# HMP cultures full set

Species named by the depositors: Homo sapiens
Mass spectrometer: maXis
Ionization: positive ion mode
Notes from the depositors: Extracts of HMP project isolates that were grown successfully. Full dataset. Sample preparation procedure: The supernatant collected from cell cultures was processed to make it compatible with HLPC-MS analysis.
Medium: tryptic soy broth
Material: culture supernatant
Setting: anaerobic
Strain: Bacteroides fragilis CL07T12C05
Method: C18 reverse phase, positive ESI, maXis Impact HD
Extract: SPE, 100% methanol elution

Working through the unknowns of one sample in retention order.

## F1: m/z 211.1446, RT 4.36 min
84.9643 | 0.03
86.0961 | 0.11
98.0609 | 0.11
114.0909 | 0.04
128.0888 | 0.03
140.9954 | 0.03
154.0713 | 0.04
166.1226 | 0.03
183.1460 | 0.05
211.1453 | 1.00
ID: Ion C11H19N2O2+, likely [M+H]+ of C11H18N2O2; structure open.

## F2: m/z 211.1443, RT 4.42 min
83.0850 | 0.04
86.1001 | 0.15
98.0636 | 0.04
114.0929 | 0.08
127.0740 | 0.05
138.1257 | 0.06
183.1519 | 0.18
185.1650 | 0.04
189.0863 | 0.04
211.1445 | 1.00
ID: The ion is C11H19N2O2+.

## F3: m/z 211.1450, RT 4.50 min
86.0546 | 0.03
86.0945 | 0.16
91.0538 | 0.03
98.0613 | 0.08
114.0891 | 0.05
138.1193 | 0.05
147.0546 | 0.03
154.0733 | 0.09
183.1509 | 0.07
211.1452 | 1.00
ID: Ion C11H19N2O2+, likely [M+H]+ of C11H18N2O2; structure open.

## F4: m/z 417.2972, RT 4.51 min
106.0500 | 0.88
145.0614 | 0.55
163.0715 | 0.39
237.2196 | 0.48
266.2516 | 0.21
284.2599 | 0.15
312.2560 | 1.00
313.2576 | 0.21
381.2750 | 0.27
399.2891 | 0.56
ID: Ion C21H41N2O6+, likely [M+H]+ of C21H40N2O6; structure open. Class: Carboxylic acids and derivatives.
Chance of each structure for C21H40N2O6 [M+H]+: CCCCCCCCCCCCCC(O)CC(=O)NCC(=O)NC(CO)C(=O)O (in silico) 20%; CC(C)CCCCCCCCCCC(O)CC(=O)NCC(=O)NC(CO)C(=O)O (in silico) 4%; not listed 76%
Peak assignments: 106.0500: C3H8NO3+; 145.0614: C5H9N2O3+; 163.0715: C5H11N2O4+; 237.2196: C16H29O+; 284.2599: C17H34NO2+; 381.2750: C21H37N2O4+ (loss of 2 H2O)

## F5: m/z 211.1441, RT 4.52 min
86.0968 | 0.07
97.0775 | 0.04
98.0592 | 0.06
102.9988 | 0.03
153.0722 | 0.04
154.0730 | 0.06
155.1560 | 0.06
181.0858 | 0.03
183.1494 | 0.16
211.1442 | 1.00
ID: Tentatively Cyclo(proline-leucine), CC(C)CC1NC(=O)C2CCCN2C1=O or a related isomer (C11H18N2O2, [M+H]+). Class: Carboxylic acids and derivatives.
Chance of each structure for C11H18N2O2 [M+H]+: Cyclo(proline-leucine), CC(C)CC1NC(=O)C2CCCN2C1=O 43%; CCCCC1NC(=O)C2CCCN2C1=O 10%; not listed 47%
Peak assignments: 86.0968: C5H12N+; 98.0592: C5H8NO+; 154.0730: C7H10N2O2+•; 183.1494: C10H19N2O+ (loss of CO); 211.1442: precursor

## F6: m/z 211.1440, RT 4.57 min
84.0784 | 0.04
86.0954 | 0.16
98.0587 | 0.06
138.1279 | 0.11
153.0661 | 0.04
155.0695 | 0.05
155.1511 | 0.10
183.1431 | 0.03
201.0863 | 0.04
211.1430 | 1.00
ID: Tentatively Cyclo(proline-leucine), CC(C)CC1NC(=O)C2CCCN2C1=O or a related isomer (C11H18N2O2, [M+H]+).

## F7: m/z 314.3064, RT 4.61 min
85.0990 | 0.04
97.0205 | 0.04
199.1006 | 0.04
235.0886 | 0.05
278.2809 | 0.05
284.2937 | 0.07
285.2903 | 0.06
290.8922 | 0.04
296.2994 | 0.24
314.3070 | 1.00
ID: Best ion formula, uncertain: C19H40NO2+.

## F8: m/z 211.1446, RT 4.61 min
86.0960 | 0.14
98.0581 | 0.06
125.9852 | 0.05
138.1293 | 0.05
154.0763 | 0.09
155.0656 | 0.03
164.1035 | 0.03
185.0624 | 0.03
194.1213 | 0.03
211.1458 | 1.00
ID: Low-mass fragments fit 86.0960 C5H12N+.

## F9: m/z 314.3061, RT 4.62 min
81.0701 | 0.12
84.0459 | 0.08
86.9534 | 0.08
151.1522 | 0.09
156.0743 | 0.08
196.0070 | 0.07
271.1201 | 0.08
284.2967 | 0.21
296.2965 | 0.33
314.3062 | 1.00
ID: Ion C19H40NO2+, likely [M+H]+ of C19H39NO2; structure open.

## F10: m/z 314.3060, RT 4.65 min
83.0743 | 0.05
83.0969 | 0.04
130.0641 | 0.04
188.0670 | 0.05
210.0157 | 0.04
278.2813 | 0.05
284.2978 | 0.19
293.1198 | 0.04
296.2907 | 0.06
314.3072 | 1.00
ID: Best ion formula, uncertain: C19H40NO2+.

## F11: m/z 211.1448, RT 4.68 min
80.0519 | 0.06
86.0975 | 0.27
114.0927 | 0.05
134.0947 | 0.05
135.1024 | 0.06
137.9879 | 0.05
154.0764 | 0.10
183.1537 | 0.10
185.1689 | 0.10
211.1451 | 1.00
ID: Tentatively Cyclo(proline-leucine), CC(C)CC1NC(=O)C2CCCN2C1=O or a related isomer (C11H18N2O2, [M+H]+).

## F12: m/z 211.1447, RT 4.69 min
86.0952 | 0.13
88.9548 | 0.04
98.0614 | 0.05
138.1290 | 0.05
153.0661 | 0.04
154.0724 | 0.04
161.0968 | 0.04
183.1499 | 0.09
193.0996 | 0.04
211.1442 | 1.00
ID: Tentatively Cyclo(proline-leucine), CC(C)CC1NC(=O)C2CCCN2C1=O or a related isomer (C11H18N2O2, [M+H]+).

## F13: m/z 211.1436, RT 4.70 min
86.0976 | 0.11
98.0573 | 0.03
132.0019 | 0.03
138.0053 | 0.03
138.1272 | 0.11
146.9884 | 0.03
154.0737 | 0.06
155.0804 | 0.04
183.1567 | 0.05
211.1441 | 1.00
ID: Tentatively Cyclo(proline-leucine), CC(C)CC1NC(=O)C2CCCN2C1=O or a related isomer (C11H18N2O2, [M+H]+).

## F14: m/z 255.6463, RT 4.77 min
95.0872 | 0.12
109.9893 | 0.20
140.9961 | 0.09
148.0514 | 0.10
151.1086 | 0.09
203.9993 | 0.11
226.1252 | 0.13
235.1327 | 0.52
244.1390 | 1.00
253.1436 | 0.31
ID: No annotation.

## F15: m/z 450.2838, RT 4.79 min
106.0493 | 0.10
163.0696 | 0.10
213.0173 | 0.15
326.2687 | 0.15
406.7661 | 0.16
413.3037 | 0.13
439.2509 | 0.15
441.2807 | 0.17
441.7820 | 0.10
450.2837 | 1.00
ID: Low-mass fragments fit 106.0493 C3H8NO3+.

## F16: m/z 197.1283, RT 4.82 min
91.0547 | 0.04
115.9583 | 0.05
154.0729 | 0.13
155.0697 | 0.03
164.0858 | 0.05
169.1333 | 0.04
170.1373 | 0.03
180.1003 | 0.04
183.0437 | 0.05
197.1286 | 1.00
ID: Ion C10H17N2O2+, likely [M+H]+ of C10H16N2O2; structure open.

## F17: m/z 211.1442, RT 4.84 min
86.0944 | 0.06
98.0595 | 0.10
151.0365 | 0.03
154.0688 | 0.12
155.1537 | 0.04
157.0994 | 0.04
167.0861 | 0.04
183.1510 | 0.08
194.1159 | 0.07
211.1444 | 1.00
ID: The ion is C11H19N2O2+.

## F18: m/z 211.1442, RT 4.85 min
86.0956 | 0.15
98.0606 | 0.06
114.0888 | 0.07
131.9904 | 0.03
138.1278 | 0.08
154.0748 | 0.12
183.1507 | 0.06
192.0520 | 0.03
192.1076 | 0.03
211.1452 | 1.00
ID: Tentatively Cyclo(proline-leucine), CC(C)CC1NC(=O)C2CCCN2C1=O or a related isomer (C11H18N2O2, [M+H]+).

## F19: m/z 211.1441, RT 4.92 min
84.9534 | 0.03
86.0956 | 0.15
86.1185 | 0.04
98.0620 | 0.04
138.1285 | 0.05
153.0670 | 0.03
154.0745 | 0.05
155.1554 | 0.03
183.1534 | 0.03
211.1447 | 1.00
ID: Tentatively Cyclo(proline-leucine), CC(C)CC1NC(=O)C2CCCN2C1=O or a related isomer (C11H18N2O2, [M+H]+).

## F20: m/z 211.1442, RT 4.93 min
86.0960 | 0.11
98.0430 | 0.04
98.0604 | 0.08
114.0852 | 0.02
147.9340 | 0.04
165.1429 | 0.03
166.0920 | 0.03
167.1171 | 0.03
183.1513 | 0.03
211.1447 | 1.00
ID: Ion C11H19N2O2+, likely [M+H]+ of C11H18N2O2; structure open.

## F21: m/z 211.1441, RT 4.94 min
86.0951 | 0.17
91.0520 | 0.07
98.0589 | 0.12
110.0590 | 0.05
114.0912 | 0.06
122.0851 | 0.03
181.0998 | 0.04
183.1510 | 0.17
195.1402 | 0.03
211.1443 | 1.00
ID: The ion is C11H19N2O2+.

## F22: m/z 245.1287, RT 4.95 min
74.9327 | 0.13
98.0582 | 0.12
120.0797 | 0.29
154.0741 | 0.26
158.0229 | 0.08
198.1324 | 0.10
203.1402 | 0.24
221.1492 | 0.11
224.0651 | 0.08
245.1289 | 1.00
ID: Ion C14H17N2O2+, likely [M+H]+ of C14H16N2O2; structure open.

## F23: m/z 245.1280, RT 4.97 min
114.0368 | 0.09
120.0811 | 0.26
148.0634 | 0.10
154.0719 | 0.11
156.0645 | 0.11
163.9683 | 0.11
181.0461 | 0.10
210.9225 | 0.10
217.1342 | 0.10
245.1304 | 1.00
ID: Losses from the precursor: CO to 217.1342. Low-mass fragments fit 120.0811 C8H10N+.

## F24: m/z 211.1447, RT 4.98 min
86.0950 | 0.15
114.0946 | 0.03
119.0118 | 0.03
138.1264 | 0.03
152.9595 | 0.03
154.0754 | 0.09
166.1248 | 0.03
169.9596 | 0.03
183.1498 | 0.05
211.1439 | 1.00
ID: Ion C11H19N2O2+, likely [M+H]+ of C11H18N2O2; structure open.

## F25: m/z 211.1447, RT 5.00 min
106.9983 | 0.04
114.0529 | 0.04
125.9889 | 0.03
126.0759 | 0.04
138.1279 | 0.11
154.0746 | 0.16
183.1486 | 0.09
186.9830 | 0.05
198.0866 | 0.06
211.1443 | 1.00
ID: Tentatively Cyclo(proline-leucine), CC(C)CC1NC(=O)C2CCCN2C1=O or a related isomer (C11H18N2O2, [M+H]+).

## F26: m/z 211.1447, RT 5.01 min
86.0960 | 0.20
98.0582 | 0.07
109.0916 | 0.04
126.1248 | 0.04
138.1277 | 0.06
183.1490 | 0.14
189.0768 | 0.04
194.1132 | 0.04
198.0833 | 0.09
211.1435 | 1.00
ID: Ion C11H19N2O2+, likely [M+H]+ of C11H18N2O2; structure open.

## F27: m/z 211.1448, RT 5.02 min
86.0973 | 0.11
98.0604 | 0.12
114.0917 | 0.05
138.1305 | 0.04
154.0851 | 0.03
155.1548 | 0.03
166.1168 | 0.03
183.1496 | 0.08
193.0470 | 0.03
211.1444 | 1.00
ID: Tentatively Cyclo(proline-leucine), CC(C)CC1NC(=O)C2CCCN2C1=O or a related isomer (C11H18N2O2, [M+H]+).

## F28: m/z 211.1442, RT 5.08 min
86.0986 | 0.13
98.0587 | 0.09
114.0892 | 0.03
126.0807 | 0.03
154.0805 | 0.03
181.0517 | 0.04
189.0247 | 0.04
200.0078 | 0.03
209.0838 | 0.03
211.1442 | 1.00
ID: Ion C11H19N2O2+, likely [M+H]+ of C11H18N2O2; structure open.

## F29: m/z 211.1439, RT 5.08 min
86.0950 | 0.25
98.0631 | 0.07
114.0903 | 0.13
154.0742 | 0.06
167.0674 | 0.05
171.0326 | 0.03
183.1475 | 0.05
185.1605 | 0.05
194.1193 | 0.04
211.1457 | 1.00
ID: Candidate ion formulas, none certain: C11H19N2O2+ 0.82. Top candidate: [M+H]+ of C11H18N2O2. Under C11H19N2O2+: assigned ions: 183.1475 C10H19N2O+, 114.0903 C6H12NO+, 86.0950 C5H12N+.

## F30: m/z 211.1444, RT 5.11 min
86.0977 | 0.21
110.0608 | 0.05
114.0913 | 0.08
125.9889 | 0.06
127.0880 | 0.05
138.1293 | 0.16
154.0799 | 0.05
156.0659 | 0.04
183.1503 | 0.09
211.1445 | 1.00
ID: The ion is C11H19N2O2+.
